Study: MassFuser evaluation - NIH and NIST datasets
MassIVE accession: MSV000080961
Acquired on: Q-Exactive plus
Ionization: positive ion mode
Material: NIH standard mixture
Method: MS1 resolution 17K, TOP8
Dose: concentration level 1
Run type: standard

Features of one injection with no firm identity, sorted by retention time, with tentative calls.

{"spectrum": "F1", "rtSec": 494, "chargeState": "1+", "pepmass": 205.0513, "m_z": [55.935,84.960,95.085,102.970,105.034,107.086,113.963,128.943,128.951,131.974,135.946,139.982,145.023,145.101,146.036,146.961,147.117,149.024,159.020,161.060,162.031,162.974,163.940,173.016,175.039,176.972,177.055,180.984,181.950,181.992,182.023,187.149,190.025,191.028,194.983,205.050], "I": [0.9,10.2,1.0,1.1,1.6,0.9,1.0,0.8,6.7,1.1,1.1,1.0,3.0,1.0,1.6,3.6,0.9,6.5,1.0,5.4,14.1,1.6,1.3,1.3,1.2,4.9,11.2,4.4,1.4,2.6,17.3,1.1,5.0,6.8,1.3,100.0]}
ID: Precursor loses CO2 to 161.060. By mass alone: 107.086 C8H11+, 95.085 C7H11+.

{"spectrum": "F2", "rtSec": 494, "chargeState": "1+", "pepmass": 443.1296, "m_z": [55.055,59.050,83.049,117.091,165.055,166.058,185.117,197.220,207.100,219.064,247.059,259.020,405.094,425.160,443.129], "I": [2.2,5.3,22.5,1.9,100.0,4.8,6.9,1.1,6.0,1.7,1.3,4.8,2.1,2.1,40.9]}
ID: By mass alone: 83.049 C5H7O+, 59.050 C3H7O+. Candidate ion formulas, none certain: C21H24NaO9+ (score 0.10, explains 87%).

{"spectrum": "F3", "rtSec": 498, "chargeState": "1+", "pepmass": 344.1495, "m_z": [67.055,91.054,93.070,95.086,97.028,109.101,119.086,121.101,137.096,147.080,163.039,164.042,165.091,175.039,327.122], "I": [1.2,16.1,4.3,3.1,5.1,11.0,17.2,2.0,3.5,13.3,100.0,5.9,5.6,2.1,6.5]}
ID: Tentatively CC(=CCOc1ccc2ccc(=O)oc2c1)CC1C=C(C)C(=O)O1 (C19H18O5, [M+NH4]+). Class: Coumarins and derivatives.
Chance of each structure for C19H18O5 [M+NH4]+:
  CC(=CCOc1ccc2ccc(=O)oc2c1)CC1C=C(C)C(=O)O1, p=0.57
  Geiparvarin, CC(=CCOc1ccc2ccc(=O)oc2c1)C1=CC(=O)C(C)(C)O1, p=0.16
  CC(=CCOc1ccc2ccc(=O)oc2c1)C(=O)C#CC(C)(C)O, p=0.05
  none of these, p=0.22
Annotated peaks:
  91.054: C7H7+
  93.070: C7H9+
  97.028: C5H5O2+
  109.101: C8H13+
  119.086: C9H11+
  147.080: C10H11O+
  163.039: C9H7O3+
  165.091: C10H13O2+
  327.122: C19H19O5+ loss of NH3

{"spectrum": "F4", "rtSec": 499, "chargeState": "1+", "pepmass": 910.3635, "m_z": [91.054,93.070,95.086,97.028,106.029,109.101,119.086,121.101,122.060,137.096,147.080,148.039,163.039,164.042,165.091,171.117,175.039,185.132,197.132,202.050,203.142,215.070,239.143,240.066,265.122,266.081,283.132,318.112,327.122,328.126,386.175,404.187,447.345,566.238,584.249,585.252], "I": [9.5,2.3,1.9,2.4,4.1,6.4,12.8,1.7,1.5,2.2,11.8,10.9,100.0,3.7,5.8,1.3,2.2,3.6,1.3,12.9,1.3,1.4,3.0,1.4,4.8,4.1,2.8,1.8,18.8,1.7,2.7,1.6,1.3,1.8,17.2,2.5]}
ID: By mass alone: 119.086 C9H11+, 109.101 C8H13+, 91.054 C7H7+.

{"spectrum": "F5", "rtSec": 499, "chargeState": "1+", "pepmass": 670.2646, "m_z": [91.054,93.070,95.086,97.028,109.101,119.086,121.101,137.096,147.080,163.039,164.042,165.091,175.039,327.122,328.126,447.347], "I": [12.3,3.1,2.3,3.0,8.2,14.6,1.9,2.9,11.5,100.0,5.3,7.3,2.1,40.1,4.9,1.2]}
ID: Tentatively CC(=CCOc1ccc2ccc(=O)oc2c1)CC1C=C(C)C(=O)O1 (C19H18O5, [2M+NH4]+). This ion alone may not settle the call.
Annotated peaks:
  91.054: C7H7+
  109.101: C8H13+
  119.086: C9H11+
  147.080: C10H11O+
  163.039: C9H7O3+
  165.091: C10H13O2+
  327.122: C19H19O5+

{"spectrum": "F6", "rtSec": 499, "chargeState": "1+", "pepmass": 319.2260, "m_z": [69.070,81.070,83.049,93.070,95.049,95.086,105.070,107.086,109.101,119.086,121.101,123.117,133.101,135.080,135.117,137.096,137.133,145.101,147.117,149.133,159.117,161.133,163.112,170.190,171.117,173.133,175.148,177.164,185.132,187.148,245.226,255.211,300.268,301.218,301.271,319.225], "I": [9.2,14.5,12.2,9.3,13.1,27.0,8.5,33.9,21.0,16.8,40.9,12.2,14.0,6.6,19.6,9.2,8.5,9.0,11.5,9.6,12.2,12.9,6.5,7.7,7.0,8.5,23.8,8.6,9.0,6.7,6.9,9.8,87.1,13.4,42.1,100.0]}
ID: Precursor loses CH2O2 + H2O to 255.211. By mass alone: 173.133 C13H17+, 171.117 C13H15+, 170.190 C11H24N+, 161.133 C12H17+, 159.117 C12H15+, 149.133 C11H17+, 147.117 C11H15+, 145.101 C11H13+, 137.133 C10H17+, 137.096 C9H13O+, 135.117 C10H15+, 135.080 C9H11O+, 133.101 C10H13+, 123.117 C9H15+, 121.101 C9H13+, 119.086 C9H11+, 109.101 C8H13+, 107.086 C8H11+, 105.070 C8H9+, 95.086 C7H11+, 95.049 C6H7O+, 93.070 C7H9+, 83.049 C5H7O+, 81.070 C6H9+, 69.070 C5H9+.

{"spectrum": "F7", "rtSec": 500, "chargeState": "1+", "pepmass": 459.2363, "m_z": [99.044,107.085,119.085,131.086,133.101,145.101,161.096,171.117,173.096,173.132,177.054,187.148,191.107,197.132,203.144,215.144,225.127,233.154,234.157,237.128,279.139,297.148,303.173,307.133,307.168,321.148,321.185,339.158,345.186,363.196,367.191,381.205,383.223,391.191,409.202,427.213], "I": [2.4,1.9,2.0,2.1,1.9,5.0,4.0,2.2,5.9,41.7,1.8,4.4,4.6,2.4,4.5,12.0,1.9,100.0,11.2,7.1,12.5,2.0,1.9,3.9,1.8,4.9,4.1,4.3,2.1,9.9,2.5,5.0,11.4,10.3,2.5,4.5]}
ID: C26H35O7+; most likely C26H34O7 as [M+H]+. No structure assigned.
Annotated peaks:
  145.101: C11H13+
  173.096: C12H13O+
  173.132: C13H17+
  187.148: C14H19+
  191.107: C12H15O2+
  203.144: C14H19O+
  215.144: C15H19O+
  233.154: C15H21O2+
  237.128: C17H17O+
  279.139: C19H19O2+
  321.185: C22H25O2+
  339.158: C21H23O4+
  363.196: C24H27O3+ loss of C2H8O4
  381.205: C24H29O4+ loss of C2H6O3
  383.223: C24H31O4+ loss of C2H4O3
  391.191: C25H27O4+ loss of CH8O3
  427.213: C25H31O6+ loss of CH4O

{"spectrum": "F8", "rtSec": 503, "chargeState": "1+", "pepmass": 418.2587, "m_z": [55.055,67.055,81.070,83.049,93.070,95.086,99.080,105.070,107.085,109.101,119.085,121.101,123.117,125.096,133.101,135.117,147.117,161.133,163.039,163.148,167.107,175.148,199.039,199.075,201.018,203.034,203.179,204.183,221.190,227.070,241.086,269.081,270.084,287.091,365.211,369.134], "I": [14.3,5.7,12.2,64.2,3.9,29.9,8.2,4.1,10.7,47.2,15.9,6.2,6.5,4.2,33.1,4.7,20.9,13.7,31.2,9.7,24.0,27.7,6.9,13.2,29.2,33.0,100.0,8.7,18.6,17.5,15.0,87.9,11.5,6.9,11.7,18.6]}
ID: [M+NH4]+ of C24H32O5; a weak lead is CC1(O)CCC2C(C)(C)C(O)CCC2(C)C1COc1ccc2ccc(=O)oc2c1 or something close to it.
Annotated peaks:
  55.055: C4H7+
  67.055: C5H7+
  81.070: C6H9+
  83.049: C5H7O+
  95.086: C7H11+
  99.080: C6H11O+
  105.070: C8H9+
  107.085: C8H11+
  109.101: C8H13+
  119.085: C9H11+
  121.101: C9H13+
  123.117: C9H15+
  125.096: C8H13O+
  133.101: C10H13+
  135.117: C10H15+
  147.117: C11H15+
  161.133: C12H17+
  163.039: C9H7O3+
  163.148: C12H19+
  167.107: C10H15O2+
  175.148: C13H19+
  199.039: C12H7O3+
  199.075: C13H11O2+
  203.034: C11H7O4+
  203.179: C15H23+
  221.190: C15H25O+
  227.070: C14H11O3+
  365.211: C24H29O3+ loss of 2 H2O + NH3

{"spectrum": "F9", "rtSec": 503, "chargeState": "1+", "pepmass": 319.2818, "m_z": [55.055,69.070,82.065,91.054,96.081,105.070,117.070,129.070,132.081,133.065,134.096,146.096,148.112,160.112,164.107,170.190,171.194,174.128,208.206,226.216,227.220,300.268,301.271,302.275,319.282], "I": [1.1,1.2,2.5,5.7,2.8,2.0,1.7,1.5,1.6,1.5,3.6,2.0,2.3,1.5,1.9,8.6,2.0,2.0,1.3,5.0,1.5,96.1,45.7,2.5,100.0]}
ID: Best ion formula, uncertain: C21H36NO+. What was isolated is the M+1 isotope of that ion.

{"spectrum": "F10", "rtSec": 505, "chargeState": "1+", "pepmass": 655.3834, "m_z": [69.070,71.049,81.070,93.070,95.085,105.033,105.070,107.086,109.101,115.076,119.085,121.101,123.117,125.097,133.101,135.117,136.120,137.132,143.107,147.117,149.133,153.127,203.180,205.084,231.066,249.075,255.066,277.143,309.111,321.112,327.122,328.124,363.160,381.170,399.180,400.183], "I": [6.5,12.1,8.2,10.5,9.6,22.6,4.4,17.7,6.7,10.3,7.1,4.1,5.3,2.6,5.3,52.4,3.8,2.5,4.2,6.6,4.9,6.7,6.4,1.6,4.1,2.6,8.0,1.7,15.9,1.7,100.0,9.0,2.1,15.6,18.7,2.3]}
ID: Candidate ion formulas, none certain: C38H55O9+ (score 0.67, explains 100%). Top candidate: [M+H]+ of C38H54O9. If C38H55O9+: fragments: 399.180 C23H27O6+, 381.170 C23H25O5+, 327.122 C19H19O5+, 309.111 C19H17O4+, 255.066 C15H11O4+, 231.066 C13H11O4+, 203.180 C15H23+, 153.127 C10H17O+, 149.133 C11H17+, 147.117 C11H15+, 143.107 C8H15O2+, 135.117 C10H15+, 133.101 C10H13+, 123.117 C9H15+, 121.101 C9H13+, 119.085 C9H11+, 115.076 C6H11O2+, 109.101 C8H13+, 107.086 C8H11+, 105.070 C8H9+, 105.033 C7H5O+, 95.085 C7H11+, 93.070 C7H9+, 81.070 C6H9+, 71.049 C4H7O+, 69.070 C5H9+.

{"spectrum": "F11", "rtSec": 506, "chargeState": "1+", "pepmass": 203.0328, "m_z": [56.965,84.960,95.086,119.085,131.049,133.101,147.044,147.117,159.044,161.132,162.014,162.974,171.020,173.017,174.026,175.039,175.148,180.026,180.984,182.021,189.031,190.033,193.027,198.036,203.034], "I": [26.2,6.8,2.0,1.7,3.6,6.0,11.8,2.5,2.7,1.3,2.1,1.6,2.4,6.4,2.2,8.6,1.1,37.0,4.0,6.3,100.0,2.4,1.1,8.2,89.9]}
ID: Best ion formula, uncertain: C11H7O4+. This spectrum alone may not be enough to confirm it. Much of the strong signal is not assigned to this ion.

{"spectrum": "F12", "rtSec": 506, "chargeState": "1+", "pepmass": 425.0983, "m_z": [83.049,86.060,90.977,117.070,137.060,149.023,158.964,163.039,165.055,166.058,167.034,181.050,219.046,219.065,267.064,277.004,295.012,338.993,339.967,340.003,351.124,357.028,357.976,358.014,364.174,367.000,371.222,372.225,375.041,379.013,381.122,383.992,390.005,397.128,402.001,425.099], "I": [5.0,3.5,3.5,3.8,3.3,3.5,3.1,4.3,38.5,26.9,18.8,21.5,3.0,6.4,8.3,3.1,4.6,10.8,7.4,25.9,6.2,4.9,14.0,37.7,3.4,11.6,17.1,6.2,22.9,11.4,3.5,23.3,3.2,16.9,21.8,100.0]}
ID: By mass alone: 117.070 C9H9+, 86.060 C4H8NO+, 83.049 C5H7O+.

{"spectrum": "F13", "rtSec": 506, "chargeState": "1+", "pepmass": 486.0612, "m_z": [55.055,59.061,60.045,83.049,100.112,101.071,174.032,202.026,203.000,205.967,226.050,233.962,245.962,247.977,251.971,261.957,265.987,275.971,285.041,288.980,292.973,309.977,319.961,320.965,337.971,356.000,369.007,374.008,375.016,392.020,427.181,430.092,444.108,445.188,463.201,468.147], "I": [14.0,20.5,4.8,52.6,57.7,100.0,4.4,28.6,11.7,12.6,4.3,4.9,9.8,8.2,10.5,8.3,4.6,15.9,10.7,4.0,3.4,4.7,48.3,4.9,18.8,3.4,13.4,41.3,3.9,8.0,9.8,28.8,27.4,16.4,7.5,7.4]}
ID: By mass alone: 101.071 C4H9N2O+, 100.112 C6H14N+, 83.049 C5H7O+, 59.061 C2H7N2+, 55.055 C4H7+.

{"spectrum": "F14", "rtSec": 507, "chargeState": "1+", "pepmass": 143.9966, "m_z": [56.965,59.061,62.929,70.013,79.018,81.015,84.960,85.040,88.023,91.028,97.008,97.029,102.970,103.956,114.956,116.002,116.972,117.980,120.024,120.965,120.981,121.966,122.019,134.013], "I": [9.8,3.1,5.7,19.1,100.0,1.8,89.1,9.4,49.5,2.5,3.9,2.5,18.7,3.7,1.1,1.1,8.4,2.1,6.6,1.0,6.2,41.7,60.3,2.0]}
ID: By mass alone: 79.018 C5H3O+.

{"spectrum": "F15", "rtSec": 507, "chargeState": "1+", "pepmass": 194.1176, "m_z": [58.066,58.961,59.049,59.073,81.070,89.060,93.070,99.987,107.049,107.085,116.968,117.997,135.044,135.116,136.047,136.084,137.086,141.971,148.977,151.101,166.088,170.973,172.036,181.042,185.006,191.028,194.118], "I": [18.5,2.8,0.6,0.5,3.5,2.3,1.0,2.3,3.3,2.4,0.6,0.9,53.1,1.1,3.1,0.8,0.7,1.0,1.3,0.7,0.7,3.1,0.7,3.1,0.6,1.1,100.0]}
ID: Tentatively (4-carboxyphenyl)methyl-trimethylazanium, C[N+](C)(C)Cc1ccc(C(=O)O)cc1 (C11H16NO2, [M]+).
Chance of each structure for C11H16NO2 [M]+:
  (4-carboxyphenyl)methyl-trimethylazanium, C[N+](C)(C)Cc1ccc(C(=O)O)cc1, p=0.55
  (3-carboxyphenyl)methyl-trimethylazanium, C[N+](C)(C)Cc1cccc(C(=O)O)c1, p=0.06
  none of these, p=0.39
Annotated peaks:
  58.066: C3H8N+
  81.070: C6H9+
  107.049: C7H7O+ loss of C4H9NO
  107.085: C8H11+ loss of C3H5NO2
  135.044: C8H7O2+ loss of C3H9N
  194.118: C11H16NO2+ precursor

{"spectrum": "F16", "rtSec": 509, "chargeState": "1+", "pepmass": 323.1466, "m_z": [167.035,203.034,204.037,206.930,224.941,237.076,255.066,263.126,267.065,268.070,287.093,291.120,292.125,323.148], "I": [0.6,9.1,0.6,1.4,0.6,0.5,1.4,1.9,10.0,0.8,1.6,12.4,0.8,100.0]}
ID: C15H24NaO6+; most likely C15H24O6 as [M+Na]+. No structure assigned.
